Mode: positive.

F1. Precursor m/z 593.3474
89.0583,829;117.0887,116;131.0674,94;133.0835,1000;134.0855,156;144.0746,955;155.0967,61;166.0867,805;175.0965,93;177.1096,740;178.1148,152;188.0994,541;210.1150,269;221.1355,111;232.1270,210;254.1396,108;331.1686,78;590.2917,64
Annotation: Fragments with one fitting formula: 89.0583 C4H9O2+. Formula: undetermined. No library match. RT 4.2 min.

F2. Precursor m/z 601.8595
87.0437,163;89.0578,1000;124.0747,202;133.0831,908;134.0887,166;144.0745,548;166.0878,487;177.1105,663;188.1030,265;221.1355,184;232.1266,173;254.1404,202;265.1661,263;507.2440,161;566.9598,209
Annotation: Fragments with one fitting formula: 89.0578 C4H9O2+, 87.0437 C4H7O2+. Formula: undetermined. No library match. RT 4.2 min.

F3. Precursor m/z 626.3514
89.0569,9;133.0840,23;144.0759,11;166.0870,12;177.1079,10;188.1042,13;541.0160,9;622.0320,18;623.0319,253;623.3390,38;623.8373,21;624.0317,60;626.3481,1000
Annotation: Best ion formula, uncertain: C33H48N5O7+. This ion alone may not settle the call. RT 4.2 min.

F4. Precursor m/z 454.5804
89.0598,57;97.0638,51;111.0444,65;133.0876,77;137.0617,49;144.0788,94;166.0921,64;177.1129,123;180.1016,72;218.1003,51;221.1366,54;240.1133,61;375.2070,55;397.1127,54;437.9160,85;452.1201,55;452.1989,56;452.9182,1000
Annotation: Fragments with one fitting formula: 111.0444 C6H7O2+, 89.0598 C4H9O2+. Formula: undetermined. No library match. RT 4.2 min.

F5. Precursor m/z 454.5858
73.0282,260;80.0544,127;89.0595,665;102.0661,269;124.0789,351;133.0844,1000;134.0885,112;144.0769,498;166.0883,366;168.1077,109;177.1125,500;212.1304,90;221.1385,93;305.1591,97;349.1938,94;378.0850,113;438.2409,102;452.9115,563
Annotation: Fragments with one fitting formula: 89.0595 C4H9O2+, 73.0282 C3H5O2+. Formula: undetermined. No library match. RT 4.3 min.

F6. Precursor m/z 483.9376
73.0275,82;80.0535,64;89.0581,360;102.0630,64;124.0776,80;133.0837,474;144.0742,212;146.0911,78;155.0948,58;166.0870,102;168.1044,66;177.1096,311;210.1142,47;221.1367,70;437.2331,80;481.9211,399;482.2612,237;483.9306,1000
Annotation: Fragments with one fitting formula: 89.0581 C4H9O2+, 73.0275 C3H5O2+. Formula: undetermined. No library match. RT 4.3 min.

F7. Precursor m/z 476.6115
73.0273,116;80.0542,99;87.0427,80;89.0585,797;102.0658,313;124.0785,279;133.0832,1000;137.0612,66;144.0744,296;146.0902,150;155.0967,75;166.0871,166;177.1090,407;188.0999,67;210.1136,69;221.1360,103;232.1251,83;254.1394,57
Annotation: Fragments with one fitting formula: 89.0585 C4H9O2+, 87.0427 C4H7O2+, 73.0273 C3H5O2+. Formula: undetermined. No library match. RT 4.3 min.

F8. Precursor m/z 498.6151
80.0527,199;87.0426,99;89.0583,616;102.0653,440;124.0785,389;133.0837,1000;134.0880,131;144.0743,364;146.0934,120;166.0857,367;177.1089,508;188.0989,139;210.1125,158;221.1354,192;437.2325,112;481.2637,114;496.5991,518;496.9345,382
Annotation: Fragments with one fitting formula: 89.0583 C4H9O2+, 87.0426 C4H7O2+. Formula: undetermined. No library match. RT 4.3 min.

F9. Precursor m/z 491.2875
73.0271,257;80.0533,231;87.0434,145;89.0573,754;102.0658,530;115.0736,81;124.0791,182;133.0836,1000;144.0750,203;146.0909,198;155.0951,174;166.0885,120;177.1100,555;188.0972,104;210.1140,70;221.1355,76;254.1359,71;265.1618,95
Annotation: Fragments with one fitting formula: 89.0573 C4H9O2+, 87.0434 C4H7O2+, 73.0271 C3H5O2+. Formula: undetermined. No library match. RT 4.3 min.

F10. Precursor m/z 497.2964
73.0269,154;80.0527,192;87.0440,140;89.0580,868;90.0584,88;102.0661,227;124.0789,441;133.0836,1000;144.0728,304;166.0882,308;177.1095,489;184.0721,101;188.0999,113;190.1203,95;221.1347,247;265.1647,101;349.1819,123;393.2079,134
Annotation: Fragments with one fitting formula: 89.0580 C4H9O2+, 87.0440 C4H7O2+, 73.0269 C3H5O2+. Formula: undetermined. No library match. RT 4.3 min.

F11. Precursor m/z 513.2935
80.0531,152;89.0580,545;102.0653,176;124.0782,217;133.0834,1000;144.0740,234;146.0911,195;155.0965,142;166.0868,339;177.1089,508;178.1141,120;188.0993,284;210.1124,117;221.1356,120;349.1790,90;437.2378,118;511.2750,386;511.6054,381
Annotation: Fragments with one fitting formula: 89.0580 C4H9O2+. Formula: undetermined. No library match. RT 4.3 min.

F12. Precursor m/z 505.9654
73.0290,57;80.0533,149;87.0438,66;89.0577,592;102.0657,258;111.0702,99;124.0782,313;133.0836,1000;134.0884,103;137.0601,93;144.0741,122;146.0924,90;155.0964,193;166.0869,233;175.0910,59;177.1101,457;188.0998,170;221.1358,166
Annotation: Fragments with one fitting formula: 89.0577 C4H9O2+, 87.0438 C4H7O2+, 73.0290 C3H5O2+. Formula: undetermined. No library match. RT 4.3 min.

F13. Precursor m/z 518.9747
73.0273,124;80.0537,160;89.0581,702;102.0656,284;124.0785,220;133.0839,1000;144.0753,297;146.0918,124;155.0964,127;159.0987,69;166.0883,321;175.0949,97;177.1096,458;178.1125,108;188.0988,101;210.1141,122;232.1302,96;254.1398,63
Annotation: Fragments with one fitting formula: 89.0581 C4H9O2+, 73.0273 C3H5O2+. Formula: undetermined. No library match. RT 4.4 min.

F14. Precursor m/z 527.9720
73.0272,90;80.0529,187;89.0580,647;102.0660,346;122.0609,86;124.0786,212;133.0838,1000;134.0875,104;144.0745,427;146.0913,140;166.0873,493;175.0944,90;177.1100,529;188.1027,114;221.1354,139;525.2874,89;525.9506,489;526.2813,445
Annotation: Fragments with one fitting formula: 89.0580 C4H9O2+, 73.0272 C3H5O2+. Formula: undetermined. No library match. RT 4.4 min.

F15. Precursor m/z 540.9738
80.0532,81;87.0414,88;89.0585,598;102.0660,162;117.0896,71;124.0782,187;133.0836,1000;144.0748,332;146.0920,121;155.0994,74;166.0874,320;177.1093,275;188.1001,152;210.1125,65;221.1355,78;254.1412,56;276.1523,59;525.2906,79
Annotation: Fragments with one fitting formula: 89.0585 C4H9O2+, 87.0414 C4H7O2+. Formula: undetermined. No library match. RT 4.4 min.

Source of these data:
Organism or sample type: Homo sapiens
Acquired on: maXis
Run details: clinical group: ulcerative colitis; material: feces
Dataset: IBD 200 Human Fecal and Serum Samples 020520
Keywords: human, fecal, IBD
